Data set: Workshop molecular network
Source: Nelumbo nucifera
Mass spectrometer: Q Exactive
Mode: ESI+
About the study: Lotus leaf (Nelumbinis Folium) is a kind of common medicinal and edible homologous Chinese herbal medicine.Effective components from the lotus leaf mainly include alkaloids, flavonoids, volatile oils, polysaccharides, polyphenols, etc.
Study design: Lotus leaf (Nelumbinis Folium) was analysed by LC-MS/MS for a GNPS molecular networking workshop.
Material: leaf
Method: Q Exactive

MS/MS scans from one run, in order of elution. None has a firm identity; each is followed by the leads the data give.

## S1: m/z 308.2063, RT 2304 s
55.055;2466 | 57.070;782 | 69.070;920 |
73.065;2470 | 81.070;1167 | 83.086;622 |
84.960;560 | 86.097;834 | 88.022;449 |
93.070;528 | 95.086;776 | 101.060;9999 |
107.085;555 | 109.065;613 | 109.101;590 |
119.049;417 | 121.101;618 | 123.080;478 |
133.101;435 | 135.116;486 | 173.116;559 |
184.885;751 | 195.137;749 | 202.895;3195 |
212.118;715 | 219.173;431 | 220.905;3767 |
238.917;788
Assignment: Ion C14H30NO6+, likely [M+NH4]+ of C14H26O6; structure open.
Assigned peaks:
  195.137 C12H19O2+
  173.116 C9H17O3+
  135.116 C10H15+
  133.101 C10H13+
  123.080 C8H11O+
  121.101 C9H13+
  119.049 C8H7O+
  109.101 C8H13+
  109.065 C7H9O+
  107.085 C8H11+
  101.060 C5H9O2+
  95.086 C7H11+
  93.070 C7H9+
  83.086 C6H11+
  81.070 C6H9+
  73.065 C4H9O+
  69.070 C5H9+
  57.070 C4H9+
  55.055 C4H7+

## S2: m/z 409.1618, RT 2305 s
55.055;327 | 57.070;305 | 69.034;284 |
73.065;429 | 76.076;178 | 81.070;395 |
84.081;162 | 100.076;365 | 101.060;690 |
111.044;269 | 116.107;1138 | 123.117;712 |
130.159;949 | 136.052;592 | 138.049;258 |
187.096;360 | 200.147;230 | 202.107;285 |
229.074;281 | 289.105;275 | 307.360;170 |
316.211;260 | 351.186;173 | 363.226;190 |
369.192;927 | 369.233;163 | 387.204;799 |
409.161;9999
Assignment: Fragments with one fitting formula: 130.159 C8H20N+, 123.117 C9H15+, 116.107 C6H14NO+, 111.044 C6H7O2+, 101.060 C5H9O2+, 100.076 C5H10NO+, 84.081 C5H10N+, 81.070 C6H9+, 76.076 C3H10NO+, 73.065 C4H9O+, 69.034 C4H5O+, 57.070 C4H9+. No formula scored well. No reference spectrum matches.

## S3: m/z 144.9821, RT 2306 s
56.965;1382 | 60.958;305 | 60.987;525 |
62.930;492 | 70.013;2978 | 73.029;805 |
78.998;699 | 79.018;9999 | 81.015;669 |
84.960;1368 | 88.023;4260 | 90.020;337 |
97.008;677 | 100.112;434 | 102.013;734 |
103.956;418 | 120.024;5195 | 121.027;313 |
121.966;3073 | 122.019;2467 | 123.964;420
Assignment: Neutral losses: C2H4O2 to 84.960. No formula scored well. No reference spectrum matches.
